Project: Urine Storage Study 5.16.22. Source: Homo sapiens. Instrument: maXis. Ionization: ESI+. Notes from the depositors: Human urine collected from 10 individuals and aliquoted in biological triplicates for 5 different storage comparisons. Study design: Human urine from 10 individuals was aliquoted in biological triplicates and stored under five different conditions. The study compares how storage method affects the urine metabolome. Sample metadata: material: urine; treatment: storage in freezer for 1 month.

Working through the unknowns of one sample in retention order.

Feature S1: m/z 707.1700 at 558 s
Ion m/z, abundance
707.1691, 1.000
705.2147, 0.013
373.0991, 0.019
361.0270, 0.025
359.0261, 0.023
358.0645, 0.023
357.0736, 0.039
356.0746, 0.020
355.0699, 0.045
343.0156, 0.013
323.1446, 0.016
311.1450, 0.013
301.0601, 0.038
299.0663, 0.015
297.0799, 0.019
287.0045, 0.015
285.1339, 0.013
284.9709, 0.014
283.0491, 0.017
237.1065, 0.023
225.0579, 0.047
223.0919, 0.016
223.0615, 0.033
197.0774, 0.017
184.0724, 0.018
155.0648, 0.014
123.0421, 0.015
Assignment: Likely siloxane background ion. A better scan would help confirm this. Estimated probability 0.93.

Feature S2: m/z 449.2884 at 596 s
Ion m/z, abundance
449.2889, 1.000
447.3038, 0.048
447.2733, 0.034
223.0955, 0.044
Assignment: The ion is C24H42NaO6+. Another ion of the same compound would help confirm this.

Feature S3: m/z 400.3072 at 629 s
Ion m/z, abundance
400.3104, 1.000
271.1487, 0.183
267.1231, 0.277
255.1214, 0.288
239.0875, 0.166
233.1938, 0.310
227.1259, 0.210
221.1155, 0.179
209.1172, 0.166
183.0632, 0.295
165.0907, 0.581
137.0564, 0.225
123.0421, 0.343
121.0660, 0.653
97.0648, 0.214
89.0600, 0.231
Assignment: Best ion formula, uncertain: C22H42NO5+. A better scan would help confirm this.

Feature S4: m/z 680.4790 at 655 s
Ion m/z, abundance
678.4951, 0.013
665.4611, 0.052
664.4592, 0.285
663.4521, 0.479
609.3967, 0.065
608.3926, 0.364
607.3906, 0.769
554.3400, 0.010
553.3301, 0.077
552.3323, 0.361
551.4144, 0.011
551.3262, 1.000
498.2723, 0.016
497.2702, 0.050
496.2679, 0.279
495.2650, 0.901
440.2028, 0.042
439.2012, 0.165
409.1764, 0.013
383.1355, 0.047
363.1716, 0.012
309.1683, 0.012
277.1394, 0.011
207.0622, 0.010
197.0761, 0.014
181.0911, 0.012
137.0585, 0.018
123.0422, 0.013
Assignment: [M+NH4]+ of C42H63O4P, probably Tris(2,4-di-tert-butylphenyl)phosphate, CC(C)(C)c1ccc(OP(=O)(Oc2ccc(C(C)(C)C)cc2C(C)(C)C)Oc2ccc(C(C)(C)C)cc2C(C)(C)C)c(C(C)(C)C)c1. Likely class: Organic phosphoric acids and derivatives. Estimated probability 0.80.
Fragment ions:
  664.4592: C42H65O4P+•
  663.4521: C42H64O4P+ loss of NH3
  607.3906: C38H56O4P+ loss of C4H11N
  551.3262: C34H48O4P+
  495.2650: C30H40O4P+
Chance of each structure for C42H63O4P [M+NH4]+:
  Tris(2,4-di-tert-butylphenyl)phosphate, CC(C)(C)c1ccc(OP(=O)(Oc2ccc(C(C)(C)C)cc2C(C)(C)C)Oc2ccc(C(C)(C)C)cc2C(C)(C)C)c(C(C)(C)C)c1: 0.80
  none of these: 0.20

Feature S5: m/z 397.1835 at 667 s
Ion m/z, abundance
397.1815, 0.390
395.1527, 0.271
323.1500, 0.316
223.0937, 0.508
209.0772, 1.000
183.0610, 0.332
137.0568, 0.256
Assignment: The ion is C18H30NaO8+. A better scan would help confirm this.

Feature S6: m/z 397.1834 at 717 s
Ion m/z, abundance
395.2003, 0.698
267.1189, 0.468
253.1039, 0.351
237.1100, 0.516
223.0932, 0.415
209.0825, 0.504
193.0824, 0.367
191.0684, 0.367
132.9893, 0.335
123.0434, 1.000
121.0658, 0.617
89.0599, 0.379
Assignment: Ion C18H30NaO8+, likely [M+Na]+ of C18H30O8; structure open. A better scan would help confirm this. Estimated probability 0.90.
Fragment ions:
  253.1039: C11H18NaO5+
  237.1100: C11H18NaO4+
  223.0932: C10H16NaO4+
  193.0824: C9H14NaO3+
  191.0684: C9H12NaO3+
  123.0434: C7H7O2+
  89.0599: C4H9O2+

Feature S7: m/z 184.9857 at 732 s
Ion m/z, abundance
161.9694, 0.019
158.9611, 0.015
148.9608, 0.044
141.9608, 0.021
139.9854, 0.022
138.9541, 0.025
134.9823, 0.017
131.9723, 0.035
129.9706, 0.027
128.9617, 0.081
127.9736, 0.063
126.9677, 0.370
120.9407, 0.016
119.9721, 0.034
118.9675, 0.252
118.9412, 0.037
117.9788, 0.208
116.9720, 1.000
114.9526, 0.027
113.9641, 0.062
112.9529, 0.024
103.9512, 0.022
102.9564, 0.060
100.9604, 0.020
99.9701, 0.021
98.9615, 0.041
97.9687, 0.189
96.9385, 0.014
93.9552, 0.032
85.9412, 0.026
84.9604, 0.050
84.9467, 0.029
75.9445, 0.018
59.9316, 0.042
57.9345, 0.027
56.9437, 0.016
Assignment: Likely inorganic or metal-containing ion. Estimated probability 0.80.

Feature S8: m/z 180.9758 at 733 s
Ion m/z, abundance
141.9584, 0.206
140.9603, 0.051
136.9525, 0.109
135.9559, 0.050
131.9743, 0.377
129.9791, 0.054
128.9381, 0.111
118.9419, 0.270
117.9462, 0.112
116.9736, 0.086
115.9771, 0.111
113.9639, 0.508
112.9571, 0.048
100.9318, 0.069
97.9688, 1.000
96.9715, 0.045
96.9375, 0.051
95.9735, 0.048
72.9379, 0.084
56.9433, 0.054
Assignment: Likely inorganic or metal-containing ion. Estimated probability 0.80.

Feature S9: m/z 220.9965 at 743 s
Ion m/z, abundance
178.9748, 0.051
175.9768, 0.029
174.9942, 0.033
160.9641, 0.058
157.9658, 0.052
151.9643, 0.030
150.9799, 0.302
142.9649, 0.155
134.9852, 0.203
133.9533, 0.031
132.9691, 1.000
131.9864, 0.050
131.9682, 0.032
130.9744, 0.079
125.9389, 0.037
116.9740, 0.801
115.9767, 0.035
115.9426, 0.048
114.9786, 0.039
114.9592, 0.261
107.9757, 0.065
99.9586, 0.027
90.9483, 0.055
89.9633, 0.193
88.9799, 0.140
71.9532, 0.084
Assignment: Likely inorganic or metal-containing ion. Estimated probability 0.80.
